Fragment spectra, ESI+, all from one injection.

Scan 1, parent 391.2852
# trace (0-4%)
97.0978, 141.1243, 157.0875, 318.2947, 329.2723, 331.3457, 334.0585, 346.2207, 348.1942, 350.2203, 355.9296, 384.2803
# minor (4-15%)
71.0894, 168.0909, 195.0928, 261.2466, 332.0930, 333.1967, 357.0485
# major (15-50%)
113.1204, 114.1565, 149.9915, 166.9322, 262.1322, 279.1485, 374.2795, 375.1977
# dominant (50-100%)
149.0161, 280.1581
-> The ion is C24H39O4+. This scan alone may not settle the call. Much of the strong signal is not assigned to this ion. Retention time: 25.0 min.

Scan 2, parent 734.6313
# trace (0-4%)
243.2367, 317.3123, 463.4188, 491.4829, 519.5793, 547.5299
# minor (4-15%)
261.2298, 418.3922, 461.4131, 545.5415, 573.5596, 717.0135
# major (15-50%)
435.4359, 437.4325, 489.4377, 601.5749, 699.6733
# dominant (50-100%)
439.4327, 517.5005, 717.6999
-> Ion formula probably C45H84NO6+. Retention time: 24.9 min.

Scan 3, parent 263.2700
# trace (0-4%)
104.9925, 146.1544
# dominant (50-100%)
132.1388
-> Ion formula probably C14H35N2O2+. (p = 0.74). Retention time: 25.0 min.
Peaks:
  132.1388: C7H18NO+

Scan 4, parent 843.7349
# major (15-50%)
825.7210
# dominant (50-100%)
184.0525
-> Likely the lipid SM 44:1;O2 (C49H99N2O6P, [M+H]+). This scan alone may not settle the call. (p = 0.79). Retention time: 25.1 min.
Peaks:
  825.7210: C49H98N2O5P+ loss of H2O

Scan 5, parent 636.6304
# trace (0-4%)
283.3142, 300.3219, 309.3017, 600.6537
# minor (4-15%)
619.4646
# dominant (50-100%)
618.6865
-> The ion is C41H82NO3+. This scan alone may not settle the call. Much of the strong signal is not assigned to this ion. Retention time: 24.9 min.

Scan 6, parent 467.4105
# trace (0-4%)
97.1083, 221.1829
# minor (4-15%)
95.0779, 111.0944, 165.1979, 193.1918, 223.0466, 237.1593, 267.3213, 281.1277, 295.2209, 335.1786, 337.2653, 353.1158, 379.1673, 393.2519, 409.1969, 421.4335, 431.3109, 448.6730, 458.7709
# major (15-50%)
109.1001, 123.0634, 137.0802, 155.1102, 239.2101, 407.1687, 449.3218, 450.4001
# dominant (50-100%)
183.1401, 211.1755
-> Ion formula probably C29H55O4+. This scan alone may not settle the call. Retention time: 25.2 min.

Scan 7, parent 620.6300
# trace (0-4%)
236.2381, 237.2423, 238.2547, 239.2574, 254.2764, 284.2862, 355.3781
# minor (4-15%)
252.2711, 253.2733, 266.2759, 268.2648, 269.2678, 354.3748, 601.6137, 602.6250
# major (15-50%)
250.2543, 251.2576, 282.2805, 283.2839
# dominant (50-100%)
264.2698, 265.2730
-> Reads as inorganic or metal-containing ion. This scan alone may not settle the call. (p = 0.78). Retention time: 25.0 min.

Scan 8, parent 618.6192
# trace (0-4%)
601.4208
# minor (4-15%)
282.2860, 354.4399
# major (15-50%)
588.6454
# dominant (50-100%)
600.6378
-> Ion formula probably C41H80NO2+. This scan alone may not settle the call. Much of the strong signal is not assigned to this ion. Retention time: 24.9 min.

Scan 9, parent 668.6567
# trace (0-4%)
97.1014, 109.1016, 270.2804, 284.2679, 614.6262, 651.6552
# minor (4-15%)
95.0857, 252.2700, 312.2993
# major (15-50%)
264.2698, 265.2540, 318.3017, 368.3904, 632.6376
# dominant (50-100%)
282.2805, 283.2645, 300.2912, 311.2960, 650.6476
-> Likely the lipid Cer 42:0;O3 (C42H85NO4, [M+H]+). (p = 0.75). Retention time: 24.8 min.
Peaks:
  650.6476: C42H84NO3+ loss of H2O
  632.6376: C42H82NO2+ loss of 2 H2O
  368.3904: C24H50NO+
  318.3017: C18H40NO3+
  311.2960: C20H39O2+
  300.2912: C18H38NO2+
  283.2645: C18H35O2+
  282.2805: C18H36NO+
  265.2540: C18H33O+
  264.2698: C18H34N+
  252.2700: C17H34N+
  95.0857: C7H11+

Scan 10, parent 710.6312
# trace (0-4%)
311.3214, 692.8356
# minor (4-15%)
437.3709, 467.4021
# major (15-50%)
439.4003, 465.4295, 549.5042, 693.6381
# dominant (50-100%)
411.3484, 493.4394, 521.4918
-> Likely formula C43H80O6 ([M+NH4]+, ion C43H84NO6+). Retention time: 25.3 min.

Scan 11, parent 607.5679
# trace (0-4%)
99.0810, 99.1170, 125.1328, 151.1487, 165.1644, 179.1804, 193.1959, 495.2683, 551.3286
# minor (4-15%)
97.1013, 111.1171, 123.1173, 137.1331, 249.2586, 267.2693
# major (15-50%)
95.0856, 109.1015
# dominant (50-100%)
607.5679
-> The ion is C39H75O4+. Class: Glycerolipids. (p = 1.00). Retention time: 25.0 min.
Peaks:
  607.5679: C39H75O4+ precursor
  267.2693: C18H35O+
  249.2586: C18H33+
  179.1804: C13H23+
  165.1644: C12H21+
  151.1487: C11H19+
  137.1331: C10H17+
  125.1328: C9H17+
  123.1173: C9H15+
  111.1171: C8H15+
  109.1015: C8H13+
  97.1013: C7H13+
  95.0856: C7H11+

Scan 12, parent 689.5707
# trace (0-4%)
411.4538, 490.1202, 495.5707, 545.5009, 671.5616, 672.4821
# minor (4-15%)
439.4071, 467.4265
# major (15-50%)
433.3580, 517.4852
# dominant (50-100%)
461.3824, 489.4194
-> The ion is C41H78NaO6+. This scan alone may not settle the call. Retention time: 25.2 min.

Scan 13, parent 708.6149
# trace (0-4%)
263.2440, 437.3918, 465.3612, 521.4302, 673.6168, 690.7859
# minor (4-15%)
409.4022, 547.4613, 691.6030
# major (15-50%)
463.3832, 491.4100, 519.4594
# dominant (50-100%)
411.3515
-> The ion is C43H82NO6+. Retention time: 24.7 min.

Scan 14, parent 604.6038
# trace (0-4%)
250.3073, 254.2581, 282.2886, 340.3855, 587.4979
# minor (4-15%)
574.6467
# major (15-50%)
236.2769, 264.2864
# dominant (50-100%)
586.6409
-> Ion formula probably C40H78NO2+. This scan alone may not settle the call. Much of the strong signal is not assigned to this ion. Retention time: 24.6 min.

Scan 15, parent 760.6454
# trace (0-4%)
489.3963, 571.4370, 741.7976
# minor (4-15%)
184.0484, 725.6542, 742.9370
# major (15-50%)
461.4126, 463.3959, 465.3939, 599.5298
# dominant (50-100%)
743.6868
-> The ion is C47H86NO6+. This scan alone may not settle the call. Much of the strong signal is not assigned to this ion. Retention time: 24.9 min.

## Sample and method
Instrument: LTQ Velos ETD
Method: LC-MS/MS lipidomics positive mode
Run type: pooled QC
Title: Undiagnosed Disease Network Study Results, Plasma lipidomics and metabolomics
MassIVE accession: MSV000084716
